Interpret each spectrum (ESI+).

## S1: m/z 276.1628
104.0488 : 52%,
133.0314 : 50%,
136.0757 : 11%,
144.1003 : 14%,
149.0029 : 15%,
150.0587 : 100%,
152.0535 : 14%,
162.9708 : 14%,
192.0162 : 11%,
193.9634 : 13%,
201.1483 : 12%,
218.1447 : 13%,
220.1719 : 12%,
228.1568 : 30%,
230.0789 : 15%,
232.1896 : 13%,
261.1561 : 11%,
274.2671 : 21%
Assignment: Likely Met-C8:0, CCCCCCCC(=O)NC(CCSC)C(=O)O (C13H25NO3S, [M+H]+). (p = 0.82). Retention time: 208 s.
Assigned peaks: m/z 104.0488 C7H6N+ (C6H20O3S lost); m/z 133.0314 C5H9O2S+ (piece *C(CCSC)C(=O)O); m/z 136.0757 C8H10NO+ (C5H16O2S lost); m/z 144.1003 C7H14NO2+ (C6H12OS lost); m/z 150.0587 C5H12NO2S+ (piece *NC(CCSC)C(=O)O); m/z 201.1483 C11H21O3+ (C2H5NS lost); m/z 220.1719 C11H26NOS+ (C2O2 lost); m/z 228.1568 C12H22NO3+ (CH4S lost); m/z 232.1896 C12H26NO3+ (CS lost)
Chance of each structure for C13H25NO3S [M+H]+: Met-C8:0, CCCCCCCC(=O)NC(CCSC)C(=O)O: 0.82; none of these: 0.18

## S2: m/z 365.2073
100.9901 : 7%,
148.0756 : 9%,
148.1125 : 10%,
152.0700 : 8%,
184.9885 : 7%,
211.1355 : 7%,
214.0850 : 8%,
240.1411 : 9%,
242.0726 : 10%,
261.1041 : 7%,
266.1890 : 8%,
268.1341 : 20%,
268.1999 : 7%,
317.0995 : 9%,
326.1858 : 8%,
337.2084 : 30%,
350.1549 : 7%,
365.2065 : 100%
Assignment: Best ion formula, uncertain: C17H30N2NaO5+. Another ion of the same compound would help confirm this. Retention time: 211 s.

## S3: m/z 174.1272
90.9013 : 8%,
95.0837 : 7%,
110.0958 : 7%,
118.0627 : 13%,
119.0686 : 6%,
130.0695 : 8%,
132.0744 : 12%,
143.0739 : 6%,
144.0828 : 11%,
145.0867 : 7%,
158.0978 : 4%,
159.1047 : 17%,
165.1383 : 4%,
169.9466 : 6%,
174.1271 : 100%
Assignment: Likely formula C12H15N ([M+H]+, ion C12H16N+). Retention time: 222 s.

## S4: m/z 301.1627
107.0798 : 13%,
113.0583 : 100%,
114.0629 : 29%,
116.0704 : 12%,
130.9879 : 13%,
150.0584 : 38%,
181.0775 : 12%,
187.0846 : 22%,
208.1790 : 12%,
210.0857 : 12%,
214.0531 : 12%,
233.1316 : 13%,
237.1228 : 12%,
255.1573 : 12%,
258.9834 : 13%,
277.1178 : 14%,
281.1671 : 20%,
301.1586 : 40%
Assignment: Losses from the precursor: CH2O2 to 255.1573. Small ions: 116.0704 C5H10NO2+, 107.0798 C3H11N2O2+. Retention time: 225 s.

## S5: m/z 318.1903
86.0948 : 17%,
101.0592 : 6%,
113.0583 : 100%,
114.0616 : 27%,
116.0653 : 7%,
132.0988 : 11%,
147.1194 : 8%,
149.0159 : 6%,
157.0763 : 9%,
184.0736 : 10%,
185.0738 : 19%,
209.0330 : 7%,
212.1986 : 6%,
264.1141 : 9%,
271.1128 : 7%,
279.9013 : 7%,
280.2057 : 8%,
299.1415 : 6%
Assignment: Best ion formula, uncertain: C15H28NO6+. A better scan would help confirm this. (p = 0.79). Retention time: 225 s.
Assigned peaks: m/z 86.0948 C5H12N+; m/z 101.0592 C5H9O2+; m/z 113.0583 C6H9O2+; m/z 212.1986 C13H26NO+ (C2H2O5 lost)

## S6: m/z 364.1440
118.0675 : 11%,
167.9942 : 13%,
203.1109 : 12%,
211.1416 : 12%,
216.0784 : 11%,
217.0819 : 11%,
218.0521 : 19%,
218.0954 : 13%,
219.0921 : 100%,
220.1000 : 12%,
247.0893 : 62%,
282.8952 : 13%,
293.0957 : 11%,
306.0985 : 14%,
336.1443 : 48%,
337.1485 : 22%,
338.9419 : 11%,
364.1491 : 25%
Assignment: Best ion formula, uncertain: C24H18N3O+. Retention time: 227 s.

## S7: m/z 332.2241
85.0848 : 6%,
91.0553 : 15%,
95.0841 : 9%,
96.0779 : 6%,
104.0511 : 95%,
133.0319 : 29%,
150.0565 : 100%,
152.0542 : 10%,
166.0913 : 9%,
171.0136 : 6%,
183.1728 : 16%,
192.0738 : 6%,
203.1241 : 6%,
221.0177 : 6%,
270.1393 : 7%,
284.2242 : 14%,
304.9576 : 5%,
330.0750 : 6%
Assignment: Likely Met-C12:0, CCCCCCCCCCCC(=O)NC(CCSC)C(=O)O or a close isomer (C17H33NO3S, [M+H]+). Class: Carboxylic acids and derivatives. (p = 0.75). Retention time: 290 s.
Assigned peaks: m/z 91.0553 C7H7+; m/z 95.0841 C7H11+; m/z 104.0511 C4H10NS+; m/z 133.0319 C5H9O2S+ (C12H25NO lost); m/z 150.0565 C5H12NO2S+ (C12H22O lost); m/z 183.1728 C12H23O+ (C5H11NO2S lost)
Chance of each structure for C17H33NO3S [M+H]+: Met-C12:0, CCCCCCCCCCCC(=O)NC(CCSC)C(=O)O: 0.43; none of these: 0.57

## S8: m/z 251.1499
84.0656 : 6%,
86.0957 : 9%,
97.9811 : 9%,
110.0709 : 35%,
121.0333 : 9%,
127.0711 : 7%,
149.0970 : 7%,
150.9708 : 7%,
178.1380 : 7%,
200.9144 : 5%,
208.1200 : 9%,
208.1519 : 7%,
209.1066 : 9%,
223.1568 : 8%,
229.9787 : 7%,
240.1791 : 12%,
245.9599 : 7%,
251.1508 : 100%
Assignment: Best ion formula, uncertain: C12H19N4O2+. A better scan would help confirm this. Retention time: 356 s.

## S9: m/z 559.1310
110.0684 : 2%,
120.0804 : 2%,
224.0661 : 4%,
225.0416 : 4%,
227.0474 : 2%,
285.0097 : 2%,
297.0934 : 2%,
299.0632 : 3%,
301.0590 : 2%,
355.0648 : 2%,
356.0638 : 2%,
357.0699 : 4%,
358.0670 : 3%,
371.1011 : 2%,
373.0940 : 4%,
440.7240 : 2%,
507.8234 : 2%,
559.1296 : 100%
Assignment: Small ions: 120.0804 C8H10N+. Retention time: 401 s.

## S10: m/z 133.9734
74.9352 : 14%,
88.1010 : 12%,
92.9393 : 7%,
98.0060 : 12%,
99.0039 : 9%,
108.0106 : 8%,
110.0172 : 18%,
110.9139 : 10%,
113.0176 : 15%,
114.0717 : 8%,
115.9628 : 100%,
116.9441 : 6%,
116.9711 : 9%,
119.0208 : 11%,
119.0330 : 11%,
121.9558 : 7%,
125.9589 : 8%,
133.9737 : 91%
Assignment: Losses from the precursor: H2O to 115.9628. Formula candidates: C3H4NOS2+ (score 0.19, explains 23%). Retention time: 418 s.

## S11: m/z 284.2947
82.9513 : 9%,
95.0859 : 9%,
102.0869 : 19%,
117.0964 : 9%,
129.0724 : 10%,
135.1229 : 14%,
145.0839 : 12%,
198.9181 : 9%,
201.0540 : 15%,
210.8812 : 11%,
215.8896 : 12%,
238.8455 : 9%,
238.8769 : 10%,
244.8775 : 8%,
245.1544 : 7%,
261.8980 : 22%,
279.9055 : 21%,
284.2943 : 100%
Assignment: Best ion formula, uncertain: C18H38NO+. Some main peaks are unassigned, so the spectrum may be mixed. Retention time: 420 s.

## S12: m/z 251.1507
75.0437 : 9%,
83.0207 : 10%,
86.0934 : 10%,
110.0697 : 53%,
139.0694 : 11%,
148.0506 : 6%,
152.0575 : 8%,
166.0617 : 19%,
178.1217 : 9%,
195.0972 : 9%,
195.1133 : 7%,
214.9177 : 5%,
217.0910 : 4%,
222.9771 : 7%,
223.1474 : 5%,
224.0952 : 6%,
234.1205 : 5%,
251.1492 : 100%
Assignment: Best ion formula, uncertain: C12H19N4O2+. Class: Carboxylic acids and derivatives. A better scan would help confirm this. (p = 0.74). Retention time: 432 s.
Assigned peaks: m/z 75.0437 C3H7O2+ (C9H12N4 lost); m/z 110.0697 C5H8N3+ (C7H11NO2 lost); m/z 148.0506 C7H6N3O+ (C5H13NO lost); m/z 166.0617 C7H8N3O2+ (C5H11N lost); m/z 178.1217 C11H16NO+ (CH3N3O lost); m/z 195.1133 C10H15N2O2+ (C2H4N2 lost); m/z 234.1205 C12H16N3O2+ (NH3 lost); m/z 251.1492 precursor
Chance of each structure for C12H20N4O3 [M+H-H2O]+: Histidinyl-Isoleucine, CCC(C)C(NC(=O)C(N)Cc1c[nH]cn1)C(=O)O: 0.24; Histidinyl-Leucine, CC(C)CC(NC(=O)C(N)Cc1c[nH]cn1)C(=O)O: 0.04; none of these: 0.72

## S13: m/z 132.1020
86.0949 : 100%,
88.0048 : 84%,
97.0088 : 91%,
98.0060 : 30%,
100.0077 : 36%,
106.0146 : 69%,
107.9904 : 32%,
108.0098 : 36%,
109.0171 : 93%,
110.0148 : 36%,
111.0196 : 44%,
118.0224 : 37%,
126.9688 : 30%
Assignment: Tentatively Leucine, CC(C)CC(N)C(=O)O or a related isomer (C6H13NO2, [M+H]+). Some main peaks are unassigned, so the spectrum may be mixed. Retention time: 467 s.

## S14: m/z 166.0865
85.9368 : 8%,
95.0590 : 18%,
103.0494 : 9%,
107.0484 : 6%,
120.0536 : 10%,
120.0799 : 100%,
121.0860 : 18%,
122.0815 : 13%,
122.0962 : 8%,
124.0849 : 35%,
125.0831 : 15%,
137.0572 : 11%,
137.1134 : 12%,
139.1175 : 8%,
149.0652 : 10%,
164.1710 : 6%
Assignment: Losses from the precursor: CH2O2 to 120.0799. Small ions: 122.0962 C8H12N+. Retention time: 487 s.

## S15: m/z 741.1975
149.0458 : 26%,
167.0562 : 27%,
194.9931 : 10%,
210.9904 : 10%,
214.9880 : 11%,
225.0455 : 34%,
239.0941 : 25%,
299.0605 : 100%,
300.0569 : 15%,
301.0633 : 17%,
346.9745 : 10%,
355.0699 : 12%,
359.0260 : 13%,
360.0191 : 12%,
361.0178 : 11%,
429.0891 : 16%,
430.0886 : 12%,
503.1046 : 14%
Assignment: Reads as siloxane background ion. A better scan would help confirm this. (p = 0.93). Retention time: 505 s.

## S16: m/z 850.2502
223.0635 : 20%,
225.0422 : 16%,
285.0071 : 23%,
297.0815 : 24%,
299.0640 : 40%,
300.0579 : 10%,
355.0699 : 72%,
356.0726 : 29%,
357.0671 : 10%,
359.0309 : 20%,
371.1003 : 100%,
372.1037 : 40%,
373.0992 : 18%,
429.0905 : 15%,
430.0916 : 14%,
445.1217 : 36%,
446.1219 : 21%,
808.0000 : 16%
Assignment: Reads as siloxane background ion. (p = 0.95). Retention time: 531 s.

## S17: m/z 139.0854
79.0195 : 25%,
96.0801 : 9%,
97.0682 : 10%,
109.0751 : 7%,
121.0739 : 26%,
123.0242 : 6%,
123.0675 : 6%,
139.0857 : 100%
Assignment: Best ion formula, uncertain: C7H11N2O+. A better scan would help confirm this. (p = 0.74). Retention time: 538 s.
Assigned peaks: m/z 96.0801 C6H10N+ (HNCO lost); m/z 109.0751 C6H9N2+ (CH2O lost); m/z 121.0739 C7H9N2+ (H2O lost); m/z 139.0857 precursor
Chance of each structure for C7H10N2O [M+H]+: 4,4a,5,8-tetrahydro-2H-pyrido[2,3-d][1,3]oxazine, C1=CNC2=NCOCC2C1: 0.17; 2-isocyano-N-prop-2-enylpropanamide, [C-]#[N+]C(C)C(=O)NCC=C: 0.05; (3-amino-5-methyl-4-pyridinyl)methanol, Cc1cncc(N)c1CO: 0.05; none of these: 0.73

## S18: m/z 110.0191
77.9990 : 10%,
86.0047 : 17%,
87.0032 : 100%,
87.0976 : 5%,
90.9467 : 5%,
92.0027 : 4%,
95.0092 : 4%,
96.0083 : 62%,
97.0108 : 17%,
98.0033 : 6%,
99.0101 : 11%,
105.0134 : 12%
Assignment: Probably not a sample metabolite as such: magnesium adduct ion, MgC2H7O2Na+. (p = 0.81). Retention time: 679 s.

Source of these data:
Organism or sample type: Escherichia coli
Instrument: maXis 4G
Preparation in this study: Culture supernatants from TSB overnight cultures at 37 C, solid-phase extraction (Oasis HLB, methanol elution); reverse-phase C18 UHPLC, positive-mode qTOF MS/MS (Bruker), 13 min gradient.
Material: culture supernatant
Medium: tryptic soy broth
Extract: solid-phase extraction, methanol eluate
Dataset: AMG Bloom Attack
MassIVE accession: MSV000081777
